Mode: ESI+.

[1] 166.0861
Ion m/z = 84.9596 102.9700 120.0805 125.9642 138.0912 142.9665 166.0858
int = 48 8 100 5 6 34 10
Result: [M+H]+ of C9H11NO2, probably Phenylalanine, NC(Cc1ccccc1)C(=O)O. Likely class: Carboxylic acids and derivatives. (p = 0.86). Retention time: 0.6 min.
Fragment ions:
- 166.0858: C9H12NO2+ (precursor)
- 138.0912: C8H12NO+
- 120.0805: C8H10N+ phenylalanine immonium
Possible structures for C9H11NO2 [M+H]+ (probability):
- Phenylalanine, NC(Cc1ccccc1)C(=O)O 86%
- none of these 14%

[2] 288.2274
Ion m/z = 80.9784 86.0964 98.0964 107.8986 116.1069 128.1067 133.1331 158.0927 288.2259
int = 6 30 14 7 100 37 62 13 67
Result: Candidate ion formulas, none certain: C14H30N3O3+ 0.84. The first would be C14H29N3O3 as [M+H]+. If C14H30N3O3+: fragment formulas: 158.0927 C6H12N3O2+, 133.1331 C6H17N2O+, 128.1067 C7H14NO+, 116.1069 C6H14NO+, 98.0964 C6H12N+, 86.0964 C5H12N+. Retention time: 0.7 min.

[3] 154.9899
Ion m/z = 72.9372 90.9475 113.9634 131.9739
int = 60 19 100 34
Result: Reads as inorganic or metal-containing ion. (p = 0.80). Retention time: 0.7 min.

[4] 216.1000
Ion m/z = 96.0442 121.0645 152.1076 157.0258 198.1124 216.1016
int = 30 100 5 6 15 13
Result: C13H14NO2+; most likely C13H13NO2 as [M+H]+. No structure assigned. (p = 0.86). Retention time: 0.7 min.
Fragment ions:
- 216.1016: C13H14NO2+ (precursor)
- 121.0645: C8H9O+
- 96.0442: C5H6NO+

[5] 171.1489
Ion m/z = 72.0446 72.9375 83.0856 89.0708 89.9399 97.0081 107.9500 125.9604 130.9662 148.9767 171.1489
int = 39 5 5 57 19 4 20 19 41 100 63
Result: Ion formula probably C9H19N2O+. Some main peaks are unassigned, so the spectrum may be mixed. Retention time: 0.8 min.

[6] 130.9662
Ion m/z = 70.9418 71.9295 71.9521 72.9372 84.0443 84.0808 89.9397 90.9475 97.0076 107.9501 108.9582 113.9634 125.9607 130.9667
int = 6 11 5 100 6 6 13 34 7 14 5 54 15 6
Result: Reads as inorganic or metal-containing ion. (p = 0.80). Retention time: 0.9 min.

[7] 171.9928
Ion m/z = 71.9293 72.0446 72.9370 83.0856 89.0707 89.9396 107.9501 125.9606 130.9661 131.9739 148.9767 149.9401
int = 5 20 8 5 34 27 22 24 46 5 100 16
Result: Reads as inorganic or metal-containing ion. (p = 0.80). Retention time: 0.9 min.

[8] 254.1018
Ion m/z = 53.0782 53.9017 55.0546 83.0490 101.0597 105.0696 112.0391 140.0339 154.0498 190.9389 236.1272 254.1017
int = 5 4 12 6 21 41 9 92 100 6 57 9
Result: C12H16NO5+; most likely C12H15NO5 as [M+H]+. No structure assigned. (p = 0.81). Retention time: 0.9 min.
Fragment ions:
- 254.1017: C12H16NO5+ (precursor)
- 154.0498: C7H8NO3+
- 140.0339: C6H6NO3+
- 112.0391: C5H6NO2+
- 105.0696: C8H9+
- 101.0597: C5H9O2+
- 83.0490: C5H7O+
- 55.0546: C4H7+

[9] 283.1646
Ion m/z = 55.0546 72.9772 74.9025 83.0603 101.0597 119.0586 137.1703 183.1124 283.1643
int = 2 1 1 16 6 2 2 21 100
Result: Ion formula probably C14H23N2O4+. (p = 0.62). Retention time: 1.0 min.
Fragment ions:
- 283.1643: C14H23N2O4+ (precursor)
- 183.1124: C9H15N2O2+
- 101.0597: C5H9O2+
- 83.0603: C4H7N2+
- 55.0546: C4H7+
Possible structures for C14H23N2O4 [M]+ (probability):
- Cc1n(CCCCC(=O)O)cc[n+]1CCCCC(=O)O (in silico) 16%
- none of these 84%

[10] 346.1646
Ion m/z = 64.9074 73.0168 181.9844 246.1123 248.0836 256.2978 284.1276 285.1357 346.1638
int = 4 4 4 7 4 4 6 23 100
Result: Ion formula probably C19H24NO5+. This scan alone may not settle the call. (p = 0.70). Retention time: 1.0 min.
Fragment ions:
- 346.1638: C19H24NO5+ (precursor)
- 285.1357: C17H19NO3+•
- 284.1276: C17H18NO3+
- 248.0836: C17H12O2+•
- 246.1123: C14H16NO3+
Possible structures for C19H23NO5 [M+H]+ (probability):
- Tretoquinol, COc1cc(CC2NCCc3cc(O)c(O)cc32)cc(OC)c1OC 12%
- none of these 88%

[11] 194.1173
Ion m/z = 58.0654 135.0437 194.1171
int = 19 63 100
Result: [M]+ of C11H16NO2; best candidate, uncertain: (4-carboxyphenyl)methyl-trimethylazanium, C[N+](C)(C)Cc1ccc(C(=O)O)cc1. (p = 0.58). Retention time: 1.0 min.
Fragment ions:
- 194.1171: C11H16NO2+ (precursor)
- 135.0437: C8H7O2+
- 58.0654: C3H8N+
Possible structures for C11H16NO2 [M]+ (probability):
- (4-carboxyphenyl)methyl-trimethylazanium, C[N+](C)(C)Cc1ccc(C(=O)O)cc1 58%
- (3-carboxyphenyl)methyl-trimethylazanium, C[N+](C)(C)Cc1cccc(C(=O)O)c1 6%
- none of these 36%

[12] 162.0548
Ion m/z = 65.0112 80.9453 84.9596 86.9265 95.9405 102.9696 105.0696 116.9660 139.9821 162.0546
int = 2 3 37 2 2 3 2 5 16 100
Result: Composition C9H8NO2+; not identified further. This scan alone may not settle the call. Retention time: 1.1 min.

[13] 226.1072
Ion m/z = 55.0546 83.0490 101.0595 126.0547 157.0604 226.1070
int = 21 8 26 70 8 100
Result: Ion formula probably C11H16NO4+. (p = 0.63). Retention time: 1.1 min.
Fragment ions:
- 226.1070: C11H16NO4+ (precursor)
- 126.0547: C6H8NO2+
- 101.0595: C5H9O2+
- 83.0490: C5H7O+
- 55.0546: C4H7+
Possible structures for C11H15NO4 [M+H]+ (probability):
- 5-(3-hydroxy-2-methyl-4-oxo-1-pyridinyl)pentanoic acid, Cc1c(O)c(=O)ccn1CCCCC(=O)O 35%
- none of these 65%

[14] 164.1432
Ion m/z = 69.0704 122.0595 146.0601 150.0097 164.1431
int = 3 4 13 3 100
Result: Ion formula probably C11H18N+. Retention time: 1.2 min.

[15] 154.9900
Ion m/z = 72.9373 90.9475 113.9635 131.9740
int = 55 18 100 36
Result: Reads as inorganic or metal-containing ion. (p = 0.80). Retention time: 1.2 min.

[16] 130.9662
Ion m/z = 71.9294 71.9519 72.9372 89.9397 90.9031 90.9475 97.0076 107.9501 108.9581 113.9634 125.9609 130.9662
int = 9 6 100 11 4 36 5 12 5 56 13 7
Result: Reads as inorganic or metal-containing ion. (p = 0.80). Retention time: 1.2 min.

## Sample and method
Sample origin: Rattus
Mass spectrometer: Q Exactive
Preparation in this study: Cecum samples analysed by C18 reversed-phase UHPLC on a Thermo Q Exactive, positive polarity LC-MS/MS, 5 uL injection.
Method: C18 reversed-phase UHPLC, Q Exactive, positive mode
Material: cecum
Data set: SEED - Rat Cecum
Tags: SEED, CMI, rat, cecum
Repository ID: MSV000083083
